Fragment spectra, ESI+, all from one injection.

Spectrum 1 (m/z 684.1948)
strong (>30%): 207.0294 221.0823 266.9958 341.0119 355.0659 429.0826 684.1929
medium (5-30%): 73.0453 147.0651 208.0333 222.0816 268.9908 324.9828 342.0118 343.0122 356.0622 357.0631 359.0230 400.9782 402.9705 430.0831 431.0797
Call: Reads as siloxane background ion. This scan alone may not settle the call. Estimated probability 0.93. Elutes at 3.7 min. Collision energy 15.

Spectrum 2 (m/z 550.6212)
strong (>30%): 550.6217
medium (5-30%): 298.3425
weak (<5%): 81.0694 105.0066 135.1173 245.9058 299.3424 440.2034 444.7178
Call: By mass alone: 135.1173 C10H15+. Candidate ion formulas, none certain: C38H80N+ 0.10. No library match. Elutes at 3.7 min. Collision energy 15.

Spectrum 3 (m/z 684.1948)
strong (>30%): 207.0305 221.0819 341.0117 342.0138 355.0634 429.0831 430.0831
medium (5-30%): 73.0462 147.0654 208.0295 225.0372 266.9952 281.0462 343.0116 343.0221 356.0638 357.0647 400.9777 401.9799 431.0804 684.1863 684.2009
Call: Reads as siloxane background ion. Estimated probability 0.95. Elutes at 3.7 min. Collision energy 15.

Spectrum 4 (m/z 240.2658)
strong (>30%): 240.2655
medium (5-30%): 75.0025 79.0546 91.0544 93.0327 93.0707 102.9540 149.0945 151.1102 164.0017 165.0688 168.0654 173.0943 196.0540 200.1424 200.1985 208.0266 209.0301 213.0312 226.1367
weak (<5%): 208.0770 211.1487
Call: No confident formula. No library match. Elutes at 3.7 min. Collision energy 15.

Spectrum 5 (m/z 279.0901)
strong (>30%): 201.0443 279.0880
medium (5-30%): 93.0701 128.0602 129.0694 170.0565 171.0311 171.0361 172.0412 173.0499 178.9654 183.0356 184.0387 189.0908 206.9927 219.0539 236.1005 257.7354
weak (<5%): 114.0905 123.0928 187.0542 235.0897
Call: Losses from the precursor: C6H6 to 201.0443. By mass alone: 93.0701 C7H9+. No confident formula. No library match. Elutes at 3.8 min. Collision energy 15.

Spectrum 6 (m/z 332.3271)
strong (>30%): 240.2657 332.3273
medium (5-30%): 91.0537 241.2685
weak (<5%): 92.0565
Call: Candidate ion formulas, none certain: C23H42N+ 0.20. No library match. Elutes at 3.8 min. Collision energy 15.

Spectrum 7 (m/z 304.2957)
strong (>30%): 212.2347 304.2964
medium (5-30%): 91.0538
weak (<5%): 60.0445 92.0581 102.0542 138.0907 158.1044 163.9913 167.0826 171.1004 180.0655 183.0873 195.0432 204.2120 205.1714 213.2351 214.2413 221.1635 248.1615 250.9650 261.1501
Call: Candidate ion formulas, none certain: C16H38N3O2+ 0.23; C21H38N+ 0.13. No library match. Elutes at 3.8 min. Collision energy 15.

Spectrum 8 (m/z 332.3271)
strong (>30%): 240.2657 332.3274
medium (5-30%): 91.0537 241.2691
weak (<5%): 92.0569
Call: Candidate ion formulas, none certain: C23H42N+ 0.19. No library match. Elutes at 3.8 min. Collision energy 15.

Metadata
Acquired on: Waters SYNAPT G2-S
